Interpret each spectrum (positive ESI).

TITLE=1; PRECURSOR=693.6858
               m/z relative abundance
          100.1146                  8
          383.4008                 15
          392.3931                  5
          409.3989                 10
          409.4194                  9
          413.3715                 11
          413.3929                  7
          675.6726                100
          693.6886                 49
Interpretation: C44H89N2O3+; most likely C44H88N2O3 as [M+H]+. No structure assigned. Estimated probability 0.87. Retention 647 s.
Peaks: 383.4008 C24H51N2O+; 392.3931 C26H50NO+; 409.4194 C26H53N2O+; 413.3715 C24H49N2O3+; 675.6726 C44H87N2O2+ (H2O lost); 693.6886 C44H89N2O3+ precursor

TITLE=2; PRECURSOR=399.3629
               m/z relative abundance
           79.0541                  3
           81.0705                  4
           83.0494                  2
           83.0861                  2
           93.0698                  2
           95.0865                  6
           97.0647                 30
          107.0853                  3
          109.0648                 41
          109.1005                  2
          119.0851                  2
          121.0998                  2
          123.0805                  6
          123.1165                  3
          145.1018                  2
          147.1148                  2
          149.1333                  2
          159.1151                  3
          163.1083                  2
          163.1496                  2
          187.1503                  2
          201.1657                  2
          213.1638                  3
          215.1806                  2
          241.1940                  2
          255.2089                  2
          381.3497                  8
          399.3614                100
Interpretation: Tentatively campest-4-en-3-one, CC(C)C(C)CCC(C)C1CCC2C3CCC4=CC(=O)CCC4(C)C3CCC12C (C28H46O, [M+H]+). Likely class: Steroids and steroid derivatives. Estimated probability 0.69. Retention 641 s.
Candidates for C28H46O [M+H]+, with the chance of each: campest-4-en-3-one, CC(C)C(C)CCC(C)C1CCC2C3CCC4=CC(=O)CCC4(C)C3CCC12C 0.69; CCC(C)CCCC(C)C1CCC2C3CCC4=CC(=O)CCC4(C)C3CCC12C 0.03; none of these 0.28
Peaks: 79.0541 C6H7+; 81.0705 C6H9+; 83.0494 C5H7O+; 83.0861 C6H11+; 93.0698 C7H9+; 95.0865 C7H11+; 97.0647 C6H9O+; 107.0853 C8H11+; 109.0648 C7H9O+; 109.1005 C8H13+; 119.0851 C9H11+; 121.0998 C9H13+; 123.0805 C8H11O+; 123.1165 C9H15+; 145.1018 C11H13+; 149.1333 C11H17+; 163.1496 C12H19+; 187.1503 C14H19+; 201.1657 C15H21+; 213.1638 C16H21+; 215.1806 C16H23+; 241.1940 C18H25+; 255.2089 C19H27+; 381.3497 C28H45+ (H2O lost); 399.3614 C28H47O+ precursor

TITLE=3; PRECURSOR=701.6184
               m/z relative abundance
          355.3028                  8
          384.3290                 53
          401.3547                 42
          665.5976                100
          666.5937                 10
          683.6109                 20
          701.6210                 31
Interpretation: Tentatively CCCCCCC(O)CCCCCCCCCCC(=O)NCc1cccc(CNC(=O)CCCCCCCCCCC(O)CCCCCC)c1 or a related isomer (C44H80N2O4, [M+H]+). Estimated probability 0.55. Retention 657 s.
Candidates for C44H80N2O4 [M+H]+, with the chance of each: CCCCCCC(O)CCCCCCCCCCC(=O)NCc1cccc(CNC(=O)CCCCCCCCCCC(O)CCCCCC)c1 0.55; CCCCCCC(O)CCCCCCCCCCC(=O)NCc1ccc(CNC(=O)CCCCCCCCCCC(O)CCCCCC)cc1 0.05; none of these 0.40
Peaks: 355.3028 C25H39O+; 384.3290 C26H42NO+; 401.3547 C26H45N2O+; 665.5976 C44H77N2O2+ (2 H2O lost); 683.6109 C44H79N2O3+ (H2O lost); 701.6210 C44H81N2O4+ precursor

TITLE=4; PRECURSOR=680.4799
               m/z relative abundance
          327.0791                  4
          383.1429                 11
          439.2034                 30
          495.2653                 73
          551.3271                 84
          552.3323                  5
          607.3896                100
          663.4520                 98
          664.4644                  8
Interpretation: Likely Tris(2,4-di-tert-butylphenyl)phosphate, CC(C)(C)c1ccc(OP(=O)(Oc2ccc(C(C)(C)C)cc2C(C)(C)C)Oc2ccc(C(C)(C)C)cc2C(C)(C)C)c(C(C)(C)C)c1 (C42H63O4P, [M+NH4]+). Estimated probability 0.72. Retention 651 s.
Candidates for C42H63O4P [M+NH4]+, with the chance of each: Tris(2,4-di-tert-butylphenyl)phosphate, CC(C)(C)c1ccc(OP(=O)(Oc2ccc(C(C)(C)C)cc2C(C)(C)C)Oc2ccc(C(C)(C)C)cc2C(C)(C)C)c(C(C)(C)C)c1 0.72; tris(3,5-ditert-butylphenyl) phosphate, CC(C)(C)c1cc(OP(=O)(Oc2cc(C(C)(C)C)cc(C(C)(C)C)c2)Oc2cc(C(C)(C)C)cc(C(C)(C)C)c2)cc(C(C)(C)C)c1 0.04; none of these 0.24
Peaks: 383.1429 C22H24O4P+; 439.2034 C26H32O4P+; 495.2653 C30H40O4P+; 551.3271 C34H48O4P+; 607.3896 C38H56O4P+ (C4H11N lost); 663.4520 C42H64O4P+ (NH3 lost)

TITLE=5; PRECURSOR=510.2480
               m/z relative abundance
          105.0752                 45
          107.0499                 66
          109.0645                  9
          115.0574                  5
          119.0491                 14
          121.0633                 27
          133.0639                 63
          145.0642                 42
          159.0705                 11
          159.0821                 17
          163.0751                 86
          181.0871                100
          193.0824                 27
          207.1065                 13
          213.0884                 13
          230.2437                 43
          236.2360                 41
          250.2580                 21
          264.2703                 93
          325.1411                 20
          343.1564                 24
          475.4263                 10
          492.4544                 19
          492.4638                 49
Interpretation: Best ion formula, uncertain: C29H36NO7+. Another ion of the same compound would help confirm this. Estimated probability 0.86. Retention 644 s.
Peaks: 107.0499 C7H7O+; 109.0645 C7H9O+; 119.0491 C8H7O+; 133.0639 C9H9O+; 145.0642 C10H9O+; 159.0821 C11H11O+; 163.0751 C10H11O2+; 181.0871 C10H13O3+; 325.1411 C20H21O4+; 343.1564 C20H23O5+

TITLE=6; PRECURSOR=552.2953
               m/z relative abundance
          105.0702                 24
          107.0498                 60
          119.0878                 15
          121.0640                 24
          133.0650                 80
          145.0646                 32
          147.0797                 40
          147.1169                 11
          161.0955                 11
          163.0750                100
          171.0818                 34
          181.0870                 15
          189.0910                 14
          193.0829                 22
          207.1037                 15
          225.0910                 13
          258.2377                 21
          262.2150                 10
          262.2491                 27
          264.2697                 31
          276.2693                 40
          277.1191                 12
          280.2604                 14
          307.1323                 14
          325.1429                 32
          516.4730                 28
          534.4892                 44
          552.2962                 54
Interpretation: Best ion formula, uncertain: C32H42NO7+. This scan alone may not settle the call. Estimated probability 0.79. Retention 641 s.
Peaks: 105.0702 C8H9+; 107.0498 C7H7O+; 121.0640 C8H9O+; 133.0650 C9H9O+; 145.0646 C10H9O+; 147.0797 C10H11O+; 147.1169 C11H15+; 161.0955 C11H13O+; 163.0750 C10H11O2+; 171.0818 C12H11O+; 181.0870 C10H13O3+; 189.0910 C12H13O2+; 207.1037 C12H15O3+; 225.0910 C15H13O2+; 264.2697 C18H34N+; 276.2693 C19H34N+; 307.1323 C20H19O3+; 325.1429 C20H21O4+; 552.2962 C32H42NO7+ precursor

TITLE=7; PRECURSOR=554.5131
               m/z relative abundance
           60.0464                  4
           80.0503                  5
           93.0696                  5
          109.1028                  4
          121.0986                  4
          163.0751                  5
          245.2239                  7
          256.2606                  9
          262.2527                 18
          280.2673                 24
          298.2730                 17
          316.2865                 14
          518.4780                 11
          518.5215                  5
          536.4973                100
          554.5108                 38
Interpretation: The ion is C34H68NO4+. This scan alone may not settle the call. Retention 645 s.

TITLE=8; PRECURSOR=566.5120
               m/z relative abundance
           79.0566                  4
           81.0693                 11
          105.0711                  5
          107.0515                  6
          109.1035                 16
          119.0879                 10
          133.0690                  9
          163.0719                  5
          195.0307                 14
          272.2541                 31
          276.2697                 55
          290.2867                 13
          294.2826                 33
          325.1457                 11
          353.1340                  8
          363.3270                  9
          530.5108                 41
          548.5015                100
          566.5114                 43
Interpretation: A weak lead: Cer 35:2;O3, C35H67NO4, [M+H]+. Estimated probability 0.57. Retention 645 s.
Peaks: 81.0693 C6H9+; 105.0711 C8H9+; 276.2697 C19H34N+; 290.2867 C20H36N+; 294.2826 C19H36NO+; 363.3270 C24H43O2+; 548.5015 C35H66NO3+ (H2O lost); 566.5114 C35H68NO4+ precursor

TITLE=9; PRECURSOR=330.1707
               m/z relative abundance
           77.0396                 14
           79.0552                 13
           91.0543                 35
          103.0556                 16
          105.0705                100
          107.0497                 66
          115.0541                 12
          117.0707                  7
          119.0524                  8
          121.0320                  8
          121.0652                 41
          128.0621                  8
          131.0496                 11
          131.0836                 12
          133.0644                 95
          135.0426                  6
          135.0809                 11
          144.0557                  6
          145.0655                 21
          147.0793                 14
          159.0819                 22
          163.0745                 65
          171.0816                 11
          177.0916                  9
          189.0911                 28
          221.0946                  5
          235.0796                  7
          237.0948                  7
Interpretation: Tentatively c1cc(OCC2CO2)ccc1Cc1ccc(OCC2CO2)cc1 or a related isomer (C19H20O4, [M+NH4]+). Estimated probability 0.56. Retention 643 s.
Candidates for C19H20O4 [M+NH4]+, with the chance of each: c1cc(OCC2CO2)ccc1Cc1ccc(OCC2CO2)cc1 0.30; c1ccc(OCC2CO2)c(Cc2ccccc2OCC2CO2)c1 0.12; c1ccc(OCC2CO2)c(Cc2ccc(OCC3CO3)cc2)c1 0.07; none of these 0.51
Peaks: 77.0396 C6H5+; 79.0552 C6H7+; 91.0543 C7H7+; 103.0556 C8H7+; 105.0705 C8H9+; 107.0497 C7H7O+; 115.0541 C9H7+; 117.0707 C9H9+; 121.0652 C8H9O+; 131.0496 C9H7O+; 133.0644 C9H9O+; 135.0809 C9H11O+; 145.0655 C10H9O+; 147.0793 C10H11O+; 159.0819 C11H11O+; 163.0745 C10H11O2+; 171.0816 C12H11O+; 177.0916 C11H13O2+; 189.0911 C12H13O2+; 221.0946 C16H13O+

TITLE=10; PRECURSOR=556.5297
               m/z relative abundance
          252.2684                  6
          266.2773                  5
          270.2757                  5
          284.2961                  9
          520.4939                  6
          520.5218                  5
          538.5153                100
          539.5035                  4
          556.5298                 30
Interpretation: A weak lead: Cer 34:0;O3, C34H69NO4, [M+H]+. Estimated probability 0.58. Retention 650 s.
Peaks: 252.2684 C17H34N+; 284.2961 C18H38NO+; 538.5153 C34H68NO3+ (H2O lost); 539.5035 C34H67O4+ (NH3 lost); 556.5298 C34H70NO4+ precursor

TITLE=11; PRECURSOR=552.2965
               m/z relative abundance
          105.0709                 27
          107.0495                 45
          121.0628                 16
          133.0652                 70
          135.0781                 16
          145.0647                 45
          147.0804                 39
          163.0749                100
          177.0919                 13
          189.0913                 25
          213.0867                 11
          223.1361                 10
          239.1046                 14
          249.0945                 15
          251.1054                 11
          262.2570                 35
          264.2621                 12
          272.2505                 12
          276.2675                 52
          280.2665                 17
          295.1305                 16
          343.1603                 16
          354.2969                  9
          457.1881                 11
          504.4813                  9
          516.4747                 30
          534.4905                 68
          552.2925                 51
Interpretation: Best ion formula, uncertain: C32H42NO7+. This scan alone may not settle the call. Estimated probability 0.79. Retention 642 s.
Peaks: 105.0709 C8H9+; 107.0495 C7H7O+; 133.0652 C9H9O+; 145.0647 C10H9O+; 147.0804 C10H11O+; 163.0749 C10H11O2+; 177.0919 C11H13O2+; 189.0913 C12H13O2+; 251.1054 C17H15O2+; 276.2675 C19H34N+; 280.2665 C18H34NO+; 295.1305 C19H19O3+; 552.2925 C32H42NO7+ precursor

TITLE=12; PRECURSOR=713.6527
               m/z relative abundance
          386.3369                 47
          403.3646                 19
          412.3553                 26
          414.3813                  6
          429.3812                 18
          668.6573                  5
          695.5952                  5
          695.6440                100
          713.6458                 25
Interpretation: Best ion formula, uncertain: C46H85N2O3+. Estimated probability 0.61. Retention 645 s.
Peaks: 412.3553 C28H46NO+; 429.3812 C28H49N2O+; 695.6440 C46H83N2O2+ (H2O lost)

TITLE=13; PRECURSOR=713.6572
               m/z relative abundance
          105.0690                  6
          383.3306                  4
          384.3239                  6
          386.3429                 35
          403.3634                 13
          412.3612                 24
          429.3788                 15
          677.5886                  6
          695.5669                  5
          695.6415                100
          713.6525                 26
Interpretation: Best ion formula, uncertain: C46H85N2O3+. Estimated probability 0.61. Retention 643 s.
Peaks: 105.0690 C8H9+; 384.3239 C26H42NO+; 386.3429 C26H44NO+; 412.3612 C28H46NO+; 695.6415 C46H83N2O2+ (H2O lost); 713.6525 C46H85N2O3+ precursor

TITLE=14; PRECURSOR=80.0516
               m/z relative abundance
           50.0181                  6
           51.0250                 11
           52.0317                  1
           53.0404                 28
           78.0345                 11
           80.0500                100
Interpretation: The ion is C5H6N+. Retention 641 s.

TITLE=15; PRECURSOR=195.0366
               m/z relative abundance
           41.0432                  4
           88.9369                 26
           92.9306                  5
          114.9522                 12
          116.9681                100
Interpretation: Reads as inorganic or metal-containing ion. Estimated probability 0.80. Retention 641 s.

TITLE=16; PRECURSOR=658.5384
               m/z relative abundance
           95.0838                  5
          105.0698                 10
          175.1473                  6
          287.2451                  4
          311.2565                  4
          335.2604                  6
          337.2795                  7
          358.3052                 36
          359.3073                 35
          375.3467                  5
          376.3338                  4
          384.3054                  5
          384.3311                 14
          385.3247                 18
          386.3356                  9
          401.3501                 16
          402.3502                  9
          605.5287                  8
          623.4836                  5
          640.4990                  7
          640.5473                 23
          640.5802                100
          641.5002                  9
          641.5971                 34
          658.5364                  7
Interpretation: Best ion formula, uncertain: C41H72NO5+. This scan alone may not settle the call. Much of the strong signal is not assigned to this ion. Retention 646 s.

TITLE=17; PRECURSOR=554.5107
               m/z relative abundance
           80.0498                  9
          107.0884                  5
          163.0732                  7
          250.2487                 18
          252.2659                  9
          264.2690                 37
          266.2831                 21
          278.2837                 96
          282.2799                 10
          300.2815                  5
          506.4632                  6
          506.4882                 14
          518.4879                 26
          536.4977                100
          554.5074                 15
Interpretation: Best ion formula, uncertain: C34H68NO4+. This scan alone may not settle the call. Retention 655 s.

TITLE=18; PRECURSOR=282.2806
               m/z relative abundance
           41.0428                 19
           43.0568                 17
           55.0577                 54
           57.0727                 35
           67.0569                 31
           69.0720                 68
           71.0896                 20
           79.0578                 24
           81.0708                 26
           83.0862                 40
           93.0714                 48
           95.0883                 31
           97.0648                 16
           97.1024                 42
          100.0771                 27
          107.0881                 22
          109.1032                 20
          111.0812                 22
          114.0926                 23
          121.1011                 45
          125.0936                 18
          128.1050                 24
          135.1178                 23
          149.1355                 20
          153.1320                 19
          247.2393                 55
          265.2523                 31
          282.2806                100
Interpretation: The ion is C18H36NO+. Possibly formed in the source. Retention 640 s.

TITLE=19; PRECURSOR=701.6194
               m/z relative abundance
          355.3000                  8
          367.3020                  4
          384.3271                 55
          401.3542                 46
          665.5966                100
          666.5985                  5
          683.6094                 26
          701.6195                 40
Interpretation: Tentatively CCCCCCC(O)CCCCCCCCCCC(=O)NCc1cccc(CNC(=O)CCCCCCCCCCC(O)CCCCCC)c1 or a related isomer (C44H80N2O4, [M+H]+). Estimated probability 0.55. Retention 643 s.
Candidates for C44H80N2O4 [M+H]+, with the chance of each: CCCCCCC(O)CCCCCCCCCCC(=O)NCc1cccc(CNC(=O)CCCCCCCCCCC(O)CCCCCC)c1 0.55; CCCCCCC(O)CCCCCCCCCCC(=O)NCc1ccc(CNC(=O)CCCCCCCCCCC(O)CCCCCC)cc1 0.05; none of these 0.40
Peaks: 355.3000 C25H39O+; 367.3020 C26H39O+; 384.3271 C26H42NO+; 401.3542 C26H45N2O+; 665.5966 C44H77N2O2+ (2 H2O lost); 683.6094 C44H79N2O3+ (H2O lost); 701.6195 C44H81N2O4+ precursor

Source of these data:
Source given for the study: unidentified soil organisms
Acquired on: TripleTOF 5600
This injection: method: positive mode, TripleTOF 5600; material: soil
Project: Nitrogen deposition soil samples
Accession: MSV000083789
